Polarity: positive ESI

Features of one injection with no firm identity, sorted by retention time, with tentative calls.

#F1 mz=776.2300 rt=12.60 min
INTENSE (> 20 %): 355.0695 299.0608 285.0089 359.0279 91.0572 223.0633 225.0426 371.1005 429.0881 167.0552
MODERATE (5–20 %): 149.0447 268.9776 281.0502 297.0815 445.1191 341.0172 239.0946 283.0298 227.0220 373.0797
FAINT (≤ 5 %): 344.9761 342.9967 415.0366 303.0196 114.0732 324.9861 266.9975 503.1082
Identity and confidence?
Likely siloxane background ion. Confidence 0.95.

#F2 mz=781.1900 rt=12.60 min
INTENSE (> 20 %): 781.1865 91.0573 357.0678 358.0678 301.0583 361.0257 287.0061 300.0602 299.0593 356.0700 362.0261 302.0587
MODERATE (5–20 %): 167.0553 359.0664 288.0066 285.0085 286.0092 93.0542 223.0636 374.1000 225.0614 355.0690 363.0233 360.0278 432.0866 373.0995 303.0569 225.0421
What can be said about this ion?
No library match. No formula scored well. Fragments with one fitting formula: 93.0542 C3H9O3+.

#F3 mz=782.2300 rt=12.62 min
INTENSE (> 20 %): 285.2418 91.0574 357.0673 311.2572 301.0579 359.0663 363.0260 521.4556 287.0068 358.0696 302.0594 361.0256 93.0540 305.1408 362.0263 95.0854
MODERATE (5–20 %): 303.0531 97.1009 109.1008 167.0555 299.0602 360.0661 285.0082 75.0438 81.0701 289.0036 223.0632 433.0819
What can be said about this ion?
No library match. No formula scored well. Fragments with one fitting formula: 109.1008 C8H13+, 97.1009 C7H13+, 95.0854 C7H11+, 93.0540 C3H9O3+, 81.0701 C6H9+, 75.0438 C3H7O2+.

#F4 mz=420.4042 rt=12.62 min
INTENSE (> 20 %): 89.0596 321.1592 151.0963 [C6H15O4+] 133.0857
MODERATE (5–20 %): 85.1012 [C6H13+] 403.3772 [C24H51O4+ (loss of NH3)] 107.0700 [C4H11O3+]
FAINT (≤ 5 %): 261.0779 97.1010 [C7H13+] 363.2079 171.1376
Best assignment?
[M+NH4]+ of C24H50O4; a weak lead is 2-[2-(2-octadecoxyethoxy)ethoxy]ethanol, CCCCCCCCCCCCCCCCCCOCCOCCOCCO or something close to it. Class: Organooxygen compounds. Confidence 0.63.
Structure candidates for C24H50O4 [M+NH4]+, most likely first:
2-[2-(2-octadecoxyethoxy)ethoxy]ethanol, CCCCCCCCCCCCCCCCCCOCCOCCOCCO, p=63%
CC(C)CCCCCCCCCCCCCCCOCCOCCOCCO (in silico), p=3%
none of these, p=34%

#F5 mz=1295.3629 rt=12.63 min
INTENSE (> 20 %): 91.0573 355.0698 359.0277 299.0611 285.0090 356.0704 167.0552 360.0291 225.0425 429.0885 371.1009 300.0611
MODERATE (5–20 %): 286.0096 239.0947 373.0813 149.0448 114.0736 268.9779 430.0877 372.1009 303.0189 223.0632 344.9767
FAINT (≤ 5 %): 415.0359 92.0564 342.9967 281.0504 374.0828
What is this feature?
Likely siloxane background ion. Confidence 0.95.

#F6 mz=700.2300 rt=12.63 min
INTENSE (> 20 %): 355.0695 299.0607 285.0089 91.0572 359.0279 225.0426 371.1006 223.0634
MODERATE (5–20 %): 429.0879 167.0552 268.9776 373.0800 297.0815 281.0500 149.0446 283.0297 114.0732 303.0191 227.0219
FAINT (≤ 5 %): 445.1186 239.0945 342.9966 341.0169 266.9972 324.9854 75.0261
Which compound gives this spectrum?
Likely siloxane background ion. Confidence 0.95.

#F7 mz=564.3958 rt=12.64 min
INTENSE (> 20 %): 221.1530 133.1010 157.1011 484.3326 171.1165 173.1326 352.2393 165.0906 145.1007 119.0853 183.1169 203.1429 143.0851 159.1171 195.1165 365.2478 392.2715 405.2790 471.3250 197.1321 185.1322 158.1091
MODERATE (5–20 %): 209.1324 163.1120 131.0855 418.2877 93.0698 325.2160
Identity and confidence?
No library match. Ranked ion formulas (unconfirmed): C36H55NO2P+ (100% of fragment height). Fragments with one fitting formula: 173.1326 C13H17+, 171.1165 C13H15+, 163.1120 C11H15O+, 159.1171 C12H15+, 157.1011 C12H13+, 145.1007 C11H13+, 143.0851 C11H11+, 133.1010 C10H13+, 131.0855 C10H11+, 119.0853 C9H11+, 93.0698 C7H9+.

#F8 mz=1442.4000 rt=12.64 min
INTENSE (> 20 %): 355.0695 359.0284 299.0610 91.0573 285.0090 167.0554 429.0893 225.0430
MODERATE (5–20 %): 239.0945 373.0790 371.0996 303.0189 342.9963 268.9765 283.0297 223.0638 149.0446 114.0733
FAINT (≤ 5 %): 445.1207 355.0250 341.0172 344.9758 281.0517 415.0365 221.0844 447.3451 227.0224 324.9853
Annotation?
Likely siloxane background ion. Confidence 0.95.

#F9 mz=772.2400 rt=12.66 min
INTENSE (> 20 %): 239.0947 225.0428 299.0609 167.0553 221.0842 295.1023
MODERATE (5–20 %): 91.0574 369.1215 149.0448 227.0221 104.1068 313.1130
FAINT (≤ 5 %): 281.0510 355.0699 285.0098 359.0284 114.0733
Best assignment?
Likely siloxane background ion. Confidence 0.95.

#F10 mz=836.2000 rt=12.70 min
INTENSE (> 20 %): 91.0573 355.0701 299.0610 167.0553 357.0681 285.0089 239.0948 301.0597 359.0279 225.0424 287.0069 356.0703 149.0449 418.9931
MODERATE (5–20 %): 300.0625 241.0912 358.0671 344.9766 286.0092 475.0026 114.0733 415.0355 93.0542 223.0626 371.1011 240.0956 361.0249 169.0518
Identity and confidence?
Likely siloxane background ion. Confidence 0.95.

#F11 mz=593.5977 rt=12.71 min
INTENSE (> 20 %): 310.3095 [C20H40NO+] 309.3255 [C20H41N2+]
MODERATE (5–20 %): 327.3364 [C20H43N2O+] 593.5972 [C38H77N2O2+ precursor]
FAINT (≤ 5 %): 282.2789
Best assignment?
[M+H]+ of C38H76N2O2; probably CCCCCCCCCCCCCCCCCC(=O)NCCNC(=O)CCCCCCCCCCCCCCCCC or a near isomer. Class: Fatty Acyls. Confidence 0.75.
Structure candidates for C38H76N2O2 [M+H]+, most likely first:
CCCCCCCCCCCCCCCCCC(=O)NCCNC(=O)CCCCCCCCCCCCCCCCC, p=75%
none of these, p=25%

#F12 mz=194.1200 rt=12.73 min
INTENSE (> 20 %): 194.1169 [C11H16NO2+ precursor] 135.0439 [C8H7O2+ (loss of C3H9N)]
MODERATE (5–20 %): 135.0914
FAINT (≤ 5 %): 153.0638 177.1019 107.0489 [C7H7O+ (loss of C4H9NO)] 176.0813 177.0768 152.0816 149.1067 149.0594 152.1174 153.0762
Identity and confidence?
Tentative composition C11H16NO2+. Confidence 0.75.

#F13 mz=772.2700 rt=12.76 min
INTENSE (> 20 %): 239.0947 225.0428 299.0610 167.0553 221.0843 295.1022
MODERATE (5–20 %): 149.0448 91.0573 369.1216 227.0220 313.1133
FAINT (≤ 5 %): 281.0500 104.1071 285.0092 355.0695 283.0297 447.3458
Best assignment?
Likely siloxane background ion. Confidence 0.95.

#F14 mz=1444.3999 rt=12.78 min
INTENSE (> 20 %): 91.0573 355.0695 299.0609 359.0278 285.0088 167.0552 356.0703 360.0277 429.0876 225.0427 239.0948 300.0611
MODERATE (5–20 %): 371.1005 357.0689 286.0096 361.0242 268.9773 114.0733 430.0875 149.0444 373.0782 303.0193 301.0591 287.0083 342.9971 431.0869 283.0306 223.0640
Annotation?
Likely siloxane background ion. Confidence 0.95.

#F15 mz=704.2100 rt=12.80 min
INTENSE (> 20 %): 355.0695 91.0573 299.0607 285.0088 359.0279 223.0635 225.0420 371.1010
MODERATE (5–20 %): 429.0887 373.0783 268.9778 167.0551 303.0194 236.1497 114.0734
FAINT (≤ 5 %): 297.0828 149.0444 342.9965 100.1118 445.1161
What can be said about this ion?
Likely siloxane background ion. Confidence 0.95.

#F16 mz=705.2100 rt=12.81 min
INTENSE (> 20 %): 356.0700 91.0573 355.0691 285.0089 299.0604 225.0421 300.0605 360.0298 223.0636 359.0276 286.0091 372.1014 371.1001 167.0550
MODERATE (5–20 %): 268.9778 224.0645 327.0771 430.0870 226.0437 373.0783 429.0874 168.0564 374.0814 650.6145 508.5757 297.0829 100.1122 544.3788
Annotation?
Likely siloxane background ion. Confidence 0.95.

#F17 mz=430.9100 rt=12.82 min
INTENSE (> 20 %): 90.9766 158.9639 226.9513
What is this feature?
Likely inorganic or metal-containing ion. Confidence 0.80.

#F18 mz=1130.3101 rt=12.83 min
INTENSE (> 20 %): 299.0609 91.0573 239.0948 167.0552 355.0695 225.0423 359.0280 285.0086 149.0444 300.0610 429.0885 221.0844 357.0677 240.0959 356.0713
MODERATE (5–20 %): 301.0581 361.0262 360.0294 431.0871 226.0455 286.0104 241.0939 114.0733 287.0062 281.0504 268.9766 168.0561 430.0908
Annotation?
Likely siloxane background ion. Confidence 0.95.

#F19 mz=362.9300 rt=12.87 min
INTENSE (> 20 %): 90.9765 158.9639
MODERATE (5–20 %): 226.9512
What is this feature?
Probably not a sample metabolite as such: salt cluster ion, C2H9O10SNa6+. Confidence 0.97.
